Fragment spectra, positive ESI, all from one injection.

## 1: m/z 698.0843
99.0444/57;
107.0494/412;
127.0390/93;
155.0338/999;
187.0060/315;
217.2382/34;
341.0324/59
Small ions: 127.0390 C6H7O3+, 107.0494 C7H7O+, 99.0444 C5H7O2+. No formula scored well. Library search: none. Observed at 5.9 min.

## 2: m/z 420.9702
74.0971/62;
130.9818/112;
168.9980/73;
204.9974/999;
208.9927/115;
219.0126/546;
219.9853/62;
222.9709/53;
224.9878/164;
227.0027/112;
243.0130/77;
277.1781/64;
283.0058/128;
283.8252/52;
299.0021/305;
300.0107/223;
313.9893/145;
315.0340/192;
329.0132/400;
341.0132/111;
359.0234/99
Precursor loses SO3 to 341.0132. Small ions: 74.0971 C4H12N+. No formula scored well. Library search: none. Observed at 5.9 min.

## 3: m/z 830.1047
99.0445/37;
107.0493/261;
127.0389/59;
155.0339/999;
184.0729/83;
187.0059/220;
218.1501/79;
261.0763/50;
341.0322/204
Small ions: 127.0389 C6H7O3+, 107.0493 C7H7O+. No formula scored well. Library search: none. Observed at 5.9 min.

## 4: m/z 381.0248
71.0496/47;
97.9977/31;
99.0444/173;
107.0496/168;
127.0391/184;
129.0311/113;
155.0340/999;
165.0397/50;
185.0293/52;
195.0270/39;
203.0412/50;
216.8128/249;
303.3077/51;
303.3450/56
Tentative composition C14H14NaO9S+. Another ion of the same compound would help confirm this. Confidence 0.75. Observed at 5.9 min.
Peak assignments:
- m/z 71.0496 C4H7O+
- m/z 99.0444 C5H7O2+
- m/z 107.0496 C7H7O+
- m/z 127.0391 C6H7O3+
- m/z 129.0311 C7H6NaO+
- m/z 155.0340 C7H7O4+
- m/z 165.0397 C5H9O6+
- m/z 185.0293 C4H9O8+

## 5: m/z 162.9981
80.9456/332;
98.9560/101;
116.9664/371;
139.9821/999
Likely inorganic or metal-containing ion. Confidence 0.80. Observed at 5.9 min.

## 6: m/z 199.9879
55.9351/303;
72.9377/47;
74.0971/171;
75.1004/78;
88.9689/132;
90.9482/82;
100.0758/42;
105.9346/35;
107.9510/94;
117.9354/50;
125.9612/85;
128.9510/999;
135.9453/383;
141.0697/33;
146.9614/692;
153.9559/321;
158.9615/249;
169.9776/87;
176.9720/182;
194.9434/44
Likely inorganic or metal-containing ion. Confidence 0.80. Observed at 5.9 min.

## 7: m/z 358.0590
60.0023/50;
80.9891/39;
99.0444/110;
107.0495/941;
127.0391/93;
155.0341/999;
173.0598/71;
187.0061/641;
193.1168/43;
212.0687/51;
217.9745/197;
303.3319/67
Tentative formulas, best first: C14H16NO8S+ 0.85; C16H13N3O5P+ 0.14. If right, neutral C14H15NO8S, [M+H]+. Assuming C14H16NO8S+: main product ions: 187.0061 C7H7O4S+, 173.0598 C11H9O2+, 155.0341 C7H7O4+, 127.0391 C6H7O3+, 107.0495 C7H7O+, 99.0444 C5H7O2+. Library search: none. Observed at 5.9 min.

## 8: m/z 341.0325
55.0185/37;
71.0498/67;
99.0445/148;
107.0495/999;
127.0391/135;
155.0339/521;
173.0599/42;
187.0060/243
Tentative composition C14H13O8S+. Confidence 0.65. Observed at 5.9 min.
Peak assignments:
- m/z 71.0498 C4H7O+
- m/z 99.0445 C5H7O2+
- m/z 107.0495 C7H7O+
- m/z 127.0391 C6H7O3+
- m/z 155.0339 C7H7O4+
- m/z 173.0599 C11H9O2+
- m/z 187.0060 C7H7O4S+
Ranked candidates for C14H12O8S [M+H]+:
- O=C(O)c1cc(CCc2ccc(OS(=O)(=O)O)cc2)cc(=O)o1 (in silico), p=0.07
- O=C(Cc1ccc(OS(=O)(=O)O)cc1)c1c(O)cc(O)cc1O (in silico), p=0.04
- not listed, p=0.89

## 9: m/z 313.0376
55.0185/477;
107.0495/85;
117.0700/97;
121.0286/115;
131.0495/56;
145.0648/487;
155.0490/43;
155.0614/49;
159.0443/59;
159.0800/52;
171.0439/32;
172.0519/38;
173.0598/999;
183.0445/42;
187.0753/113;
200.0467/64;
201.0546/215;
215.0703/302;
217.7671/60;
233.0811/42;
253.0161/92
Tentative composition C13H13O7S+. Confidence 0.82. Observed at 5.9 min.
Peak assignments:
- m/z 55.0185 C3H3O+
- m/z 107.0495 C7H7O+
- m/z 117.0700 C9H9+
- m/z 121.0286 C7H5O2+
- m/z 131.0495 C9H7O+
- m/z 145.0648 C10H9O+
- m/z 155.0490 C11H7O+
- m/z 159.0443 C10H7O2+
- m/z 159.0800 C11H11O+
- m/z 173.0598 C11H9O2+
- m/z 183.0445 C12H7O2+
- m/z 187.0753 C12H11O2+
- m/z 201.0546 C12H9O3+
- m/z 215.0703 C13H11O3+
- m/z 233.0811 C13H13O4+

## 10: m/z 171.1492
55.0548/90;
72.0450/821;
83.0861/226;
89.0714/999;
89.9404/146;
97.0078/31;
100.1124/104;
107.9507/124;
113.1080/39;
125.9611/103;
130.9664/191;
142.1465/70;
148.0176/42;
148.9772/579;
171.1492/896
[M+H]+ of C9H18N2O; a weak lead is 3-Cyclohexyl-1,1-dimethylurea, CN(C)C(=O)NC1CCCCC1 or something close to it. Confidence 0.56. Observed at 5.9 min.
Peak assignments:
- m/z 55.0548 C4H7+
- m/z 72.0450 C3H6NO+
- m/z 83.0861 C6H11+
- m/z 89.0714 C3H9N2O+
- m/z 100.1124 C6H14N+
- m/z 171.1492 C9H19N2O+ precursor
Ranked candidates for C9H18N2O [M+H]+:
- 3-Cyclohexyl-1,1-dimethylurea, CN(C)C(=O)NC1CCCCC1, p=0.47
- not listed, p=0.53

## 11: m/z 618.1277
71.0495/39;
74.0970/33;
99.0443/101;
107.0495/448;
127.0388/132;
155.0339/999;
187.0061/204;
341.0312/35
Small ions: 107.0495 C7H7O+, 99.0443 C5H7O2+. No formula scored well. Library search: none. Observed at 5.9 min.

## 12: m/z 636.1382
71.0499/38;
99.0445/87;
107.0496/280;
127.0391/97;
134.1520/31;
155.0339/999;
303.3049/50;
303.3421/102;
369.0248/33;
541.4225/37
Tentative formulas, best first: C28H30NO14S+ 0.78. Assuming C28H30NO14S+: fragments: 155.0339 C7H7O4+, 127.0391 C6H7O3+, 107.0496 C7H7O+, 99.0445 C5H7O2+. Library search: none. Observed at 5.9 min.

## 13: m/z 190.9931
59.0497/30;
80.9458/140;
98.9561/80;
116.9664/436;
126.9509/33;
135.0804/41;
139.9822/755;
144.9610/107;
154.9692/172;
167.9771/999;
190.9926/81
Likely inorganic or metal-containing ion. Confidence 0.80. Observed at 5.9 min.

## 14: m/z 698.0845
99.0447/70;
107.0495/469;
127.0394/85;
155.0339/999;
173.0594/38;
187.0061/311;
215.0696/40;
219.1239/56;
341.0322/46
Small ions: 127.0394 C6H7O3+, 107.0495 C7H7O+, 99.0447 C5H7O2+. No formula scored well. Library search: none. Observed at 6.0 min.

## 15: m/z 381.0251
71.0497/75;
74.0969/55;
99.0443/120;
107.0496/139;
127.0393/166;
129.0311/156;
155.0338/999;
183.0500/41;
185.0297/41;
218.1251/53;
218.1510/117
Tentative composition C14H14NaO9S+. Another ion of the same compound would help confirm this. Confidence 0.78. Observed at 6.0 min.
Peak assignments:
- m/z 71.0497 C4H7O+
- m/z 99.0443 C5H7O2+
- m/z 107.0496 C7H7O+
- m/z 127.0393 C6H7O3+
- m/z 129.0311 C7H6NaO+
- m/z 155.0338 C7H7O4+
- m/z 185.0297 C4H9O8+

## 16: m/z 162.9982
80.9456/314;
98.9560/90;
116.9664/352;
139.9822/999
Likely inorganic or metal-containing ion. Confidence 0.80. Observed at 6.0 min.

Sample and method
Source given for the study: environmental samples
MS platform: Q Exactive HF
Study design: Non-targeted LC-MS/MS of dissolved organic matter from kelp forest seawater (solid phase extracts) and of algal extracts from two sites. Water was sampled at benthos and mid-water positions along a series of numbered positions.
Preparation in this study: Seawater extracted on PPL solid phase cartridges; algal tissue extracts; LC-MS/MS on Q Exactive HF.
Setting: kelp forest site 1
Material: algal tissue extract
Data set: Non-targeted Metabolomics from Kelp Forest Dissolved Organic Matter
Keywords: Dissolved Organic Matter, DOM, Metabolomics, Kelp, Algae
